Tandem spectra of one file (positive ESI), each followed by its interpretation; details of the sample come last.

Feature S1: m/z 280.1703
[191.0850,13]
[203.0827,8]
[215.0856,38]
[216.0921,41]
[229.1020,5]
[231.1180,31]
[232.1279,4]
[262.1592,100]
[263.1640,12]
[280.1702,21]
Likely E-10-Hydroxynortriptyline, CNCCC=C1c2ccccc2CC(O)c2ccccc21 (C19H21NO, [M+H]+). This scan alone may not settle the call. It comes off at 173 s.
Ranked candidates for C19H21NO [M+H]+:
E-10-Hydroxynortriptyline, CNCCC=C1c2ccccc2CC(O)c2ccccc21, p=0.75
none of these, p=0.25
Fragment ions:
191.0850 C15H11+
231.1180 C18H15+
262.1592 C19H20N+
280.1702 C19H22NO+ (precursor)

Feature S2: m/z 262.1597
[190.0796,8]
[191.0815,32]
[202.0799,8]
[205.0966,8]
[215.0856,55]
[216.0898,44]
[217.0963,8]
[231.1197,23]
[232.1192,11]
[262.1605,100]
Ion formula C19H20N+; adduct and structure open. This scan alone may not settle the call. Much of the strong signal is not assigned to this ion. It comes off at 172 s.

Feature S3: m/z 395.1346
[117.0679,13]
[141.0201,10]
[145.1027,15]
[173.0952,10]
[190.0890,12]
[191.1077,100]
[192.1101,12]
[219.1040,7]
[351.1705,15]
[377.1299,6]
Ion formula C19H23O9+; adduct and structure open. This scan alone may not settle the call. It comes off at 178 s.
Ranked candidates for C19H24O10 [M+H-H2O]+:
CC(Cc1ccc(C(C)C(=O)OC2OC(C(=O)O)C(O)C(O)C2O)cc1)C(=O)O, p=0.15
none of these, p=0.85
Fragment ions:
191.1077 C12H15O2+

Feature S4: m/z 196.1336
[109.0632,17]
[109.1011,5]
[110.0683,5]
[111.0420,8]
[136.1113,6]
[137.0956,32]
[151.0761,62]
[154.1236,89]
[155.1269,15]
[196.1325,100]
Ion formula C11H18NO2+; adduct and structure open. This scan alone may not settle the call. It comes off at 150 s.
Fragment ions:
109.1011 C8H13+
137.0956 C9H13O+
151.0761 C9H11O2+
154.1236 C9H16NO+
196.1325 C11H18NO2+ (precursor)

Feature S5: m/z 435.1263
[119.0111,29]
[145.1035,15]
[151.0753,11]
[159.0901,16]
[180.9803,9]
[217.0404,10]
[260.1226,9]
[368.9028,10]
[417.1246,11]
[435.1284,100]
Ion formula probably C19H24NaO10+. This scan alone may not settle the call. It comes off at 178 s.

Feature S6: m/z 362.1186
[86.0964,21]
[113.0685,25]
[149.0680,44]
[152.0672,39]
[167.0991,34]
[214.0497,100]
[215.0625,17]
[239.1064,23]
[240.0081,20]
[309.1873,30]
Tentatively 5-hydroxyomeprazole, COc1ccc2nc([S+]([O-])Cc3ncc(CO)c(OC)c3C)[nH]c2c1 (C17H19N3O4S, [M+H]+). It comes off at 157 s.

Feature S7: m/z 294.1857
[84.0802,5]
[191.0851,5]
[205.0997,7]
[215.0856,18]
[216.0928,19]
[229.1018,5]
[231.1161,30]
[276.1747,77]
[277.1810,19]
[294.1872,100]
Tentatively E-10-Hydroxyamitriptyline, CN(C)CCC=C1c2ccccc2CC(O)c2ccccc21 (C20H23NO, [M+H]+). Class: Dibenzocycloheptenes. It comes off at 178 s.
Ranked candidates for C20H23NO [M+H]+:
E-10-Hydroxyamitriptyline, CN(C)CCC=C1c2ccccc2CC(O)c2ccccc21, p=0.69
CN(C)CCCC1(O)c2ccccc2C=Cc2ccccc21, p=0.04
CN(C)CCCC1(O)C=c2ccccc2=Cc2ccccc21, p=0.03
none of these, p=0.24
Fragment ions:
84.0802 C5H10N+
191.0851 C15H11+
216.0928 C17H12+•
231.1161 C18H15+
276.1747 C20H22N+
294.1872 C20H24NO+ (precursor)

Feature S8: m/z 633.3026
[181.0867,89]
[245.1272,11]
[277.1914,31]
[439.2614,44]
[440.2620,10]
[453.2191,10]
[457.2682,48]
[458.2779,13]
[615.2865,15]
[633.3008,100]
Ion formula probably C32H45N2O11+. It comes off at 181 s.
Fragment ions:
181.0867 C10H13O3+
277.1914 C16H25N2O2+
439.2614 C26H35N2O4+
453.2191 C29H29N2O3+
457.2682 C23H39NO8+•
633.3008 C32H45N2O11+ (precursor)

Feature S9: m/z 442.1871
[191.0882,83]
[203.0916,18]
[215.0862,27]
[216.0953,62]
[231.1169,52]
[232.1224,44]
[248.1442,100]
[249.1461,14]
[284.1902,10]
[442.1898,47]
Ion formula probably C24H28NO7+. This scan alone may not settle the call. It comes off at 149 s.

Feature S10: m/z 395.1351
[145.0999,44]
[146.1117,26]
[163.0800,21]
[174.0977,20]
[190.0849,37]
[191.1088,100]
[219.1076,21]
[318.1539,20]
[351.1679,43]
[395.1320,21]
Ion formula C19H23O9+; adduct and structure open. This scan alone may not settle the call. Much of the strong signal is not assigned to this ion. It comes off at 179 s.

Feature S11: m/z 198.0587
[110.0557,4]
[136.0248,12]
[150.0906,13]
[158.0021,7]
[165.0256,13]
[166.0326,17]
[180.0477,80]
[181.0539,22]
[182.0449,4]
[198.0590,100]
Ion C9H12NO2S+, likely [M+H]+ of C9H11NO2S; structure open. This scan alone may not settle the call. It comes off at 169 s.
Fragment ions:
150.0906 C9H12NO+
166.0326 C8H8NOS+
180.0477 C9H10NOS+
198.0590 C9H12NO2S+ (precursor)

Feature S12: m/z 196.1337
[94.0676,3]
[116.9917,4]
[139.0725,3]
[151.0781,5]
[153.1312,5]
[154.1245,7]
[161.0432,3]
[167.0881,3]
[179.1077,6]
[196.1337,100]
Ion formula probably C11H18NO2+. It comes off at 155 s.

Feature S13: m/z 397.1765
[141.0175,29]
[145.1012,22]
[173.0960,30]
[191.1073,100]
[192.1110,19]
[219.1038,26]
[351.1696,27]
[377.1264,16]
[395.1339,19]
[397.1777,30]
[M+H]+ of C22H24N2O5; a weak lead is Benazeprilat, O=C(O)CN1C(=O)C(NC(CCc2ccccc2)C(=O)O)CCc2ccccc21 or something close to it. It comes off at 175 s.
Ranked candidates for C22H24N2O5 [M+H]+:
Benazeprilat, O=C(O)CN1C(=O)C(NC(CCc2ccccc2)C(=O)O)CCc2ccccc21, p=0.56
none of these, p=0.44
Fragment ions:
141.0175 C6H5O4+
145.1012 C11H13+
173.0960 C12H13O+
191.1073 C12H15O2+
219.1038 C16H13N+•
351.1696 C21H23N2O3+
397.1777 C22H25N2O5+ (precursor)

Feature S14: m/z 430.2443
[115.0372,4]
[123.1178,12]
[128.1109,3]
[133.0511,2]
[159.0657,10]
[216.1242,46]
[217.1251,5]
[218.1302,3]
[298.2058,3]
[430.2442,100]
Tentatively COC(=O)CCC(=O)OCCN1C(C)(C)CC(OC(=O)CCC(=O)OC)CC1(C)C (C21H35NO8, [M+H]+). Class: Carboxylic acids and derivatives. This scan alone may not settle the call. It comes off at 162 s.
Ranked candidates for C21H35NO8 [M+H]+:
COC(=O)CCC(=O)OCCN1C(C)(C)CC(OC(=O)CCC(=O)OC)CC1(C)C, p=0.63
none of these, p=0.37
Fragment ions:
123.1178 C9H15+
159.0657 C7H11O4+
216.1242 C10H18NO4+
430.2442 C21H36NO8+ (precursor)

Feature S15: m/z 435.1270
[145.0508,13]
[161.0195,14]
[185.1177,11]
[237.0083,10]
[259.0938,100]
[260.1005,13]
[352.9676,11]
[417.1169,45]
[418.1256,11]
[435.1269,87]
Ion formula probably C19H24NaO10+. It comes off at 172 s.
Fragment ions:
185.1177 C10H17O3+
259.0938 C13H16NaO4+
417.1169 C19H22NaO9+
418.1256 C19H23NaO9+•
435.1269 C19H24NaO10+ (precursor)

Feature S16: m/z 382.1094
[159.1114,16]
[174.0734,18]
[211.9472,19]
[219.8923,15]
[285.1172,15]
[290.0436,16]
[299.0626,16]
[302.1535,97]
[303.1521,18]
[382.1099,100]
Ion formula probably C19H21NNaO4S+. This ion alone may not settle the call. It comes off at 177 s.

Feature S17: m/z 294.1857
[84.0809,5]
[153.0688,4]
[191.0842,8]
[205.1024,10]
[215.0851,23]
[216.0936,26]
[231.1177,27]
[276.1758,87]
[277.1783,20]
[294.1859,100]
Tentatively E-10-Hydroxyamitriptyline, CN(C)CCC=C1c2ccccc2CC(O)c2ccccc21 (C20H23NO, [M+H]+). Class: Dibenzocycloheptenes. It comes off at 177 s.
Ranked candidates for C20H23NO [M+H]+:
E-10-Hydroxyamitriptyline, CN(C)CCC=C1c2ccccc2CC(O)c2ccccc21, p=0.70
CN(C)CCCC1(O)c2ccccc2C=Cc2ccccc21, p=0.04
CN(C)CCCC1(O)C=c2ccccc2=Cc2ccccc21, p=0.03
none of these, p=0.23
Fragment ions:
84.0809 C5H10N+
205.1024 C16H13+
216.0936 C17H12+•
231.1177 C18H15+
276.1758 C20H22N+
294.1859 C20H24NO+ (precursor)

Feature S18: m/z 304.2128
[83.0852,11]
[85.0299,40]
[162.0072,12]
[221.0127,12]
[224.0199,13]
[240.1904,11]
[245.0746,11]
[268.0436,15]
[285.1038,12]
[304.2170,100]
Low-mass fragments fit 83.0852 C6H11+. It comes off at 156 s.

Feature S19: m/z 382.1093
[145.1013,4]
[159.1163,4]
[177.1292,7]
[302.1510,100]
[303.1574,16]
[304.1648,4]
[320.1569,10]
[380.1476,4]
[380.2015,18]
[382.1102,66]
Ion formula probably C19H21NNaO4S+. This ion alone may not settle the call. It comes off at 175 s.
Fragment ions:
159.1163 C12H15+
302.1510 C19H21NNaO+
382.1102 C19H21NNaO4S+ (precursor)

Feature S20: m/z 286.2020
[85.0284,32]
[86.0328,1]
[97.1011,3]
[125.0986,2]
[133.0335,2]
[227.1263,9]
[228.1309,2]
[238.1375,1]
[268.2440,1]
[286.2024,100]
Ion formula C15H28NO4+; adduct and structure open. This scan alone may not settle the call. It comes off at 182 s.
Fragment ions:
85.0284 C4H5O2+
97.1011 C7H13+
286.2024 C15H28NO4+ (precursor)

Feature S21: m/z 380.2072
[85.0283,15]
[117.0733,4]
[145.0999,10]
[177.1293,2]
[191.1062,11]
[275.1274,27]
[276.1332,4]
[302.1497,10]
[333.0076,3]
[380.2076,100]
Ion formula probably C20H30NO6+. It comes off at 174 s.
Fragment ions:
85.0283 C4H5O2+
191.1062 C12H15O2+
275.1274 C16H19O4+
380.2076 C20H30NO6+ (precursor)

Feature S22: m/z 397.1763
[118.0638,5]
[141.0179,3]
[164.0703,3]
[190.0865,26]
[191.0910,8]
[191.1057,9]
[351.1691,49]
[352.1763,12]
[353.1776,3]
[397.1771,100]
Ion formula C22H25N2O5+; adduct and structure open. This scan alone may not settle the call. It comes off at 173 s.

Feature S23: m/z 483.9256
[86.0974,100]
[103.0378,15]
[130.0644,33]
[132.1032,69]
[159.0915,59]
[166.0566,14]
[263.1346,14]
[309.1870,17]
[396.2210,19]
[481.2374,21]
Low-mass fragments fit 159.0915 C10H11N2+. It comes off at 164 s.

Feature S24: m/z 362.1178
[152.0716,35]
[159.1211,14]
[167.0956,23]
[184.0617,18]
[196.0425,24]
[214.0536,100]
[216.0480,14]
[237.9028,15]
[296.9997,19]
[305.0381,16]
Tentatively 5-hydroxyomeprazole, COc1ccc2nc([S+]([O-])Cc3ncc(CO)c(OC)c3C)[nH]c2c1 (C17H19N3O4S, [M+H]+). Class: Benzimidazoles. It comes off at 148 s.
Ranked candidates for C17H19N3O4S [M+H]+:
5-hydroxyomeprazole, COc1ccc2nc([S+]([O-])Cc3ncc(CO)c(OC)c3C)[nH]c2c1, p=0.56
COc1ccc2nc([S+]([O-])Cc3c(C)c(OC)c(C)c[n+]3[O-])[nH]c2c1, p=0.13
none of these, p=0.31
Fragment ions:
152.0716 C8H10NO2+
184.0617 C8H10NO4+
196.0425 C9H10NO2S+
214.0536 C9H12NO3S+
216.0480 C12H10NOS+

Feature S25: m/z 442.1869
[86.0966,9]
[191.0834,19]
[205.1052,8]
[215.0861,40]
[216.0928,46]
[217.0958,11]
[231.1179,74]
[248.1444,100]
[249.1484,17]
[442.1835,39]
Ion C24H28NO7+, likely [M+H]+ of C24H27NO7; structure open. It comes off at 148 s.
Ranked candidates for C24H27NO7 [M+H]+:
NCCC=C1c2ccccc2CC(OC2OC(C(=O)O)C(O)C(O)C2O)c2ccccc21, p=0.45
none of these, p=0.55
Fragment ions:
86.0966 C5H12N+
215.0861 C17H11+
216.0928 C17H12+•
231.1179 C18H15+
248.1444 C18H18N+
442.1835 C24H28NO7+ (precursor)

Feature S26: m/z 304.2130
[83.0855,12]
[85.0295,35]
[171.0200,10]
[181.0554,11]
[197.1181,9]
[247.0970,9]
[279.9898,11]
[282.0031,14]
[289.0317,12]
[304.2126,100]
Ion formula C15H30NO5+; adduct and structure open. This scan alone may not settle the call. It comes off at 155 s.

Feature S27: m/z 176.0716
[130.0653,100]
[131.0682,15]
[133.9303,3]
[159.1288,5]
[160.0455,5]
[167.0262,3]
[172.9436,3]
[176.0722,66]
Ion C10H10NO2+, likely [M+H]+ of C10H9NO2; structure open. This scan alone may not settle the call. It comes off at 169 s.
Ranked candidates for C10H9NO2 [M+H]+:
Indole-3-acetic acid, O=C(O)Cc1c[nH]c2ccccc12, p=0.23
3,4-dihydroisoquinoline-3-carboxylic acid, O=C(O)C1Cc2ccccc2C=N1, p=0.03
none of these, p=0.74
Fragment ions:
130.0653 C9H8N+
176.0722 C10H10NO2+ (precursor)

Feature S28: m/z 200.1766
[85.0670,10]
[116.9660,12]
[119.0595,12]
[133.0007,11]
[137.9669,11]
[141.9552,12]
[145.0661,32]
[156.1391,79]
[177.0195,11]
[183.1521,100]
Ion formula C10H22N3O+; adduct and structure open. This scan alone may not settle the call. It comes off at 188 s.

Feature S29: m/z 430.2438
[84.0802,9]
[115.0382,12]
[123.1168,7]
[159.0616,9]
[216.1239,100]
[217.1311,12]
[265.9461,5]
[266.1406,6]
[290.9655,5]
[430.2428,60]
Ion formula probably C21H36NO8+. It comes off at 161 s.
Fragment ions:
84.0802 C5H10N+
115.0382 C5H7O3+
123.1168 C9H15+
216.1239 C10H18NO4+
430.2428 C21H36NO8+ (precursor)

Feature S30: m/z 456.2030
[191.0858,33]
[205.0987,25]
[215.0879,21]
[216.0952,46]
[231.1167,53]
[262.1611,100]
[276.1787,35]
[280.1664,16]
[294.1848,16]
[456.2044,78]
Ion formula C25H30NO7+; adduct and structure open. This scan alone may not settle the call. It comes off at 156 s.

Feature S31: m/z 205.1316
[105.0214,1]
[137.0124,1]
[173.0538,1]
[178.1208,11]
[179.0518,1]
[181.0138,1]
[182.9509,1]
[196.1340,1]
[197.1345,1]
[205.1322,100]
Ion formula C10H18N2NaO+; adduct and structure open. This scan alone may not settle the call. It comes off at 183 s.
Fragment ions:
178.1208 C9H17NNaO+
205.1322 C10H18N2NaO+ (precursor)

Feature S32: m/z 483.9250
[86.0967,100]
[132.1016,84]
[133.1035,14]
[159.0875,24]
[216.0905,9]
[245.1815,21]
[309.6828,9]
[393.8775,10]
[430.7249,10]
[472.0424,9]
Low-mass fragments fit 86.0967 C5H12N+. It comes off at 163 s.

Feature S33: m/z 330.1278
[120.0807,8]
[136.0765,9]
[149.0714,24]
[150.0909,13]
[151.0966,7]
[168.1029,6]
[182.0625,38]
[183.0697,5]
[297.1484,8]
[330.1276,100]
Tentatively Ufiprazole, COc1ccc2nc(SCc3ncc(C)c(OC)c3C)[nH]c2c1 (C17H19N3O2S, [M+H]+). Class: Benzimidazoles. It comes off at 187 s.
Ranked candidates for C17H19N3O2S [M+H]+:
Ufiprazole, COc1ccc2nc(SCc3ncc(C)c(OC)c3C)[nH]c2c1, p=0.52
none of these, p=0.48
Fragment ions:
120.0807 C8H10N+
136.0765 C8H10NO+
149.0714 C8H9N2O+
150.0909 C9H12NO+
168.1029 C9H14NO2+
297.1484 C17H19N3O2+•
330.1276 C17H20N3O2S+ (precursor)

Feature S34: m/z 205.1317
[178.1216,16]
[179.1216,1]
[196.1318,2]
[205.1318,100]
Ion formula probably C10H18N2NaO+. This scan alone may not settle the call. It comes off at 186 s.

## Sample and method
Organism or sample type: Homo sapiens
MS platform: maXis 4G
Preparation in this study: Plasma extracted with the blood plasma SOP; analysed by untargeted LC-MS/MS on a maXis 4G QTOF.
Run details: clinical group: liver cirrhosis; material: blood plasma
Project: Nobel twin study blood plasma
